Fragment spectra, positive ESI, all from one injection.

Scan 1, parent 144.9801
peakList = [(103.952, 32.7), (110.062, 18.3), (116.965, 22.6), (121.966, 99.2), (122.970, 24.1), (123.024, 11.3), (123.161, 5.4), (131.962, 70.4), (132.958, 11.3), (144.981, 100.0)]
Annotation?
Reads as inorganic or metal-containing ion. tR 434 s.

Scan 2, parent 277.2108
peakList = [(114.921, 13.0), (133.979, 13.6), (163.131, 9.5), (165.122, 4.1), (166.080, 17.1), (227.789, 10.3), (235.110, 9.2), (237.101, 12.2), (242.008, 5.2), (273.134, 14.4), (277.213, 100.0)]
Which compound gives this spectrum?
The ion is C16H30NaO2+. This ion alone may not settle the call. tR 442 s.

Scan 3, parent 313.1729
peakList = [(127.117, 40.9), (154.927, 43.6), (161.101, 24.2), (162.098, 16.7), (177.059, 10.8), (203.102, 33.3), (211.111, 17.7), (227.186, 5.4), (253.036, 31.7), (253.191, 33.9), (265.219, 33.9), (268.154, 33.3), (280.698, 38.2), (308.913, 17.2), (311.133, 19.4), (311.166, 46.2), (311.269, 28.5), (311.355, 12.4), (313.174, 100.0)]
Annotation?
The ion is C18H26NaO3+. This ion alone may not settle the call. tR 446 s.

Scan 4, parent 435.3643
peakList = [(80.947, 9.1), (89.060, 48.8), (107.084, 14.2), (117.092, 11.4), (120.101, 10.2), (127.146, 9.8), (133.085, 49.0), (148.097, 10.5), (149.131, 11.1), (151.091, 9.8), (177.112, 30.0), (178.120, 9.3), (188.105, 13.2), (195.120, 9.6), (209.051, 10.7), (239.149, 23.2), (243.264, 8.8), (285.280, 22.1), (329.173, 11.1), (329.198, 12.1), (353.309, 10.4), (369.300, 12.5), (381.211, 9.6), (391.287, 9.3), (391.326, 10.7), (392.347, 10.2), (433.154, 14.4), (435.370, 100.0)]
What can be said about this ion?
Assigned ions: 285.280 C18H37O2+, 239.149 C10H23O6+. Ion formula probably C24H51O6+. tR 450 s.
Ranked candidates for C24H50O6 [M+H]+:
CCCCCCCCCCCCCCOCCOCCOCCOCCOCCO: 0.36
CCCCCCCCOCCOCCOCCOCCOCCOCCCCCC: 0.15
CCCCCCCCCCOCCOCCOCCOCCOCCOCCCC: 0.04
CCCCCCCOCCOCCOCCOCCOCCOCCCCCCC: 0.04
none of these: 0.41

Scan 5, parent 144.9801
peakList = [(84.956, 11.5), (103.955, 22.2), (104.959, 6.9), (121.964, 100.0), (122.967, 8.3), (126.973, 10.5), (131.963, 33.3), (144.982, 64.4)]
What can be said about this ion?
Reads as inorganic or metal-containing ion. tR 448 s.

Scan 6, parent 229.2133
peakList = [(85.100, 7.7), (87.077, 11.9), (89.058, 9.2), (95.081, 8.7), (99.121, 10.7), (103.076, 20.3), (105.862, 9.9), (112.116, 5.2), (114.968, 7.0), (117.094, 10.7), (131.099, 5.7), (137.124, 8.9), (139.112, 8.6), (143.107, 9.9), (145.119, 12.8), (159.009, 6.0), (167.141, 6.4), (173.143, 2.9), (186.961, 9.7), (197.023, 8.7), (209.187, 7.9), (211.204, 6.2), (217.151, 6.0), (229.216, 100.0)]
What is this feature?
Ion formula probably C14H29O2+. This scan alone may not settle the call. tR 431 s.

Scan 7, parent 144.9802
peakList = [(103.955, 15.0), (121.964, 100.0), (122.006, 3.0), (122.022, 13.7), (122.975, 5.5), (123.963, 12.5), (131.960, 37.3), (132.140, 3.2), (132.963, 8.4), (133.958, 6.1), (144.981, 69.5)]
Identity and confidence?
Reads as inorganic or metal-containing ion. This scan alone may not settle the call. tR 463 s.

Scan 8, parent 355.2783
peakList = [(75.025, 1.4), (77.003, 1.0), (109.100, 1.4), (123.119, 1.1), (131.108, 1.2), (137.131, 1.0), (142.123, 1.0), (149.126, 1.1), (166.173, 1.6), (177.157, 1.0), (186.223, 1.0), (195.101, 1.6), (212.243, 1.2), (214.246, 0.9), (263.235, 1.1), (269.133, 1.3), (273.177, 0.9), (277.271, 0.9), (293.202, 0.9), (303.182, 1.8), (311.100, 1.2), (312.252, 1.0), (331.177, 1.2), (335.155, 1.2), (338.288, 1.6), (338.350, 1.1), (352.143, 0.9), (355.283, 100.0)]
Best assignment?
Ion formula probably C19H40NaO4+. This ion alone may not settle the call. tR 432 s.

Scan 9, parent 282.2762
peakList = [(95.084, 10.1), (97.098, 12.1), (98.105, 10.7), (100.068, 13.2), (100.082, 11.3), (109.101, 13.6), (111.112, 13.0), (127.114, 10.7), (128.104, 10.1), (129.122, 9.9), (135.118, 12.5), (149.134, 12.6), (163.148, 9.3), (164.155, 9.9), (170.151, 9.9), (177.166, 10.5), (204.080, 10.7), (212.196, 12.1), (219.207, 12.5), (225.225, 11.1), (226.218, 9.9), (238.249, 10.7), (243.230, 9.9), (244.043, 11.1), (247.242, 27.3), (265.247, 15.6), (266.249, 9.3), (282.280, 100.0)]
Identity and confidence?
Ion formula probably C18H36NO+. This scan alone may not settle the call. tR 448 s.

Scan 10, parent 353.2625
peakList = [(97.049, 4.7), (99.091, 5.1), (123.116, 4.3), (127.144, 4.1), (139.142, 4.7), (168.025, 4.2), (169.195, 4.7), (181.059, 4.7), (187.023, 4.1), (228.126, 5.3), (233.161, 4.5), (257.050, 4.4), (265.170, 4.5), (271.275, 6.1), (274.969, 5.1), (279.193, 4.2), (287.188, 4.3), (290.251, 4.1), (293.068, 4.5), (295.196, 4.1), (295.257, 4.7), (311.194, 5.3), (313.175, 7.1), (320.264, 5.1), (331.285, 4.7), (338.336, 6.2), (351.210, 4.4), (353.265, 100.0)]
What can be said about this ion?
Ion formula probably C19H38NaO4+. This ion alone may not settle the call. tR 442 s.

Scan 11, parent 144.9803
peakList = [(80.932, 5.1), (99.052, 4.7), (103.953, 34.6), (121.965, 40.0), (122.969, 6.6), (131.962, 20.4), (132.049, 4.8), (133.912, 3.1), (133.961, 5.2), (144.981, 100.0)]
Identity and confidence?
Reads as inorganic or metal-containing ion. tR 459 s.

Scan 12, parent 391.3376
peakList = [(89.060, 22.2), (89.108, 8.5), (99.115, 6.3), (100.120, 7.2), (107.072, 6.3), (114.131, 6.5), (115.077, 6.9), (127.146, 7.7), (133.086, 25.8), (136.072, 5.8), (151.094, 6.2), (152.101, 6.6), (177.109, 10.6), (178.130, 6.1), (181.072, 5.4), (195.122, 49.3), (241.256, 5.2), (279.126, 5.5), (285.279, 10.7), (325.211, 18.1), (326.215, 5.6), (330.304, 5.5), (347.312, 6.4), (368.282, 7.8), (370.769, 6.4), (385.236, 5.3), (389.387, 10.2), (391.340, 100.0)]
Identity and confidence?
Ion formula probably C22H47O5+. This scan alone may not settle the call. tR 451 s.
Ranked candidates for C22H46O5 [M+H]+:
2-[2-[2-(2-tetradecoxyethoxy)ethoxy]ethoxy]ethanol, CCCCCCCCCCCCCCOCCOCCOCCOCCO: 0.24
2-[2-[2-(2-tetradecan-6-yloxyethoxy)ethoxy]ethoxy]ethanol, CCCCCCCCC(CCCCC)OCCOCCOCCOCCO: 0.05
1-[2-[2-[2-(2-hexoxyethoxy)ethoxy]ethoxy]ethoxy]octane, CCCCCCCCOCCOCCOCCOCCOCCCCCC: 0.04
2-[2-[2-(2-tetradecan-7-yloxyethoxy)ethoxy]ethoxy]ethanol, CCCCCCCC(CCCCCC)OCCOCCOCCOCCO: 0.04
1-[2-[2-[2-(2-heptoxyethoxy)ethoxy]ethoxy]ethoxy]heptane, CCCCCCCOCCOCCOCCOCCOCCCCCCC: 0.03
none of these: 0.60

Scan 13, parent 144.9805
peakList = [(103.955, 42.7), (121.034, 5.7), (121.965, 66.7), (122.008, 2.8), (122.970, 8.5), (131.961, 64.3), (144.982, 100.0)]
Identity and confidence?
Reads as inorganic or metal-containing ion. tR 461 s.

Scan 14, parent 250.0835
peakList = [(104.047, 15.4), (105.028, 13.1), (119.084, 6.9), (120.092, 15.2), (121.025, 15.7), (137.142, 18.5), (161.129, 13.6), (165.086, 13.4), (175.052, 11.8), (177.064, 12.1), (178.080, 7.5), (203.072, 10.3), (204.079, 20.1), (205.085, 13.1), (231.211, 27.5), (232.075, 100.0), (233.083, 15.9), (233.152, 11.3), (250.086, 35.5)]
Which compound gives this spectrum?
Likely formula C16H11NO2 ([M+H]+, ion C16H12NO2+). This scan alone may not settle the call. tR 452 s.

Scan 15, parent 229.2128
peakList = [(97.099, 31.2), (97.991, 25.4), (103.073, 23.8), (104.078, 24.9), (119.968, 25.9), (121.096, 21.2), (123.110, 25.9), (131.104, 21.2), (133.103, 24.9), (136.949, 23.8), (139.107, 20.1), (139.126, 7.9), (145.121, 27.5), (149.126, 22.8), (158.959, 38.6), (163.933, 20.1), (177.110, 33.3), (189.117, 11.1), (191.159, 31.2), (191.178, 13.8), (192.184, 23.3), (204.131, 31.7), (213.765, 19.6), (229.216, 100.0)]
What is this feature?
Ion formula probably C14H29O2+. This scan alone may not settle the call. Much of the strong signal is not assigned to this ion. tR 433 s.

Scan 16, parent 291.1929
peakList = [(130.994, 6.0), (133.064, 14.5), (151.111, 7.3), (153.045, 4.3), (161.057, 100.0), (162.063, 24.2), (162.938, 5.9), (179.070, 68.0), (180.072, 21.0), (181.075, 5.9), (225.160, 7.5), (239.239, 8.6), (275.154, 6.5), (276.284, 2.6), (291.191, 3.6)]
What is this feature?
The ion is C18H27O3+. This scan alone may not settle the call. Much of the strong signal is not assigned to this ion. tR 446 s.

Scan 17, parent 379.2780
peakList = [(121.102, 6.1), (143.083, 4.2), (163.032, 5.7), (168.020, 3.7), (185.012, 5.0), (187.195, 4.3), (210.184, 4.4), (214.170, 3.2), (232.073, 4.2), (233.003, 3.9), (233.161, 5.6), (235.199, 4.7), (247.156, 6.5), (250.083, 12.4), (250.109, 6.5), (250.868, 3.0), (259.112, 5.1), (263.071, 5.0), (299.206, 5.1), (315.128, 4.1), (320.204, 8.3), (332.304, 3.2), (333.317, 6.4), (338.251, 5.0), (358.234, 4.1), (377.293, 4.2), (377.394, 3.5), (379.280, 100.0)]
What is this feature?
Ion formula probably C21H40NaO4+. This ion alone may not settle the call. tR 451 s.

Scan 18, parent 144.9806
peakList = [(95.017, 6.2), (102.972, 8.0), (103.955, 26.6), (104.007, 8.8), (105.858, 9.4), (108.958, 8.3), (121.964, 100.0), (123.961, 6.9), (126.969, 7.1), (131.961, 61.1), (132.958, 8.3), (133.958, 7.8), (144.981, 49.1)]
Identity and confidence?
Probably not a sample metabolite as such: iron adduct ion, FeC3H7NO2+. This scan alone may not settle the call. tR 456 s.

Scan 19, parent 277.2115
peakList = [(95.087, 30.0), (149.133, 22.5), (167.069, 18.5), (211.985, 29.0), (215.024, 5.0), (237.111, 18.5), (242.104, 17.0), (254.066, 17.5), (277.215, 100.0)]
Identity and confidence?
The ion is C16H30NaO2+. This ion alone may not settle the call. tR 438 s.

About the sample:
Source: Homo sapiens
MS platform: maXis
This injection: method: maXis Impact, ESI positive; extract: ethanol-water (1:1); time: 4 months after first collection (Time2); material: hand skin swab
Dataset: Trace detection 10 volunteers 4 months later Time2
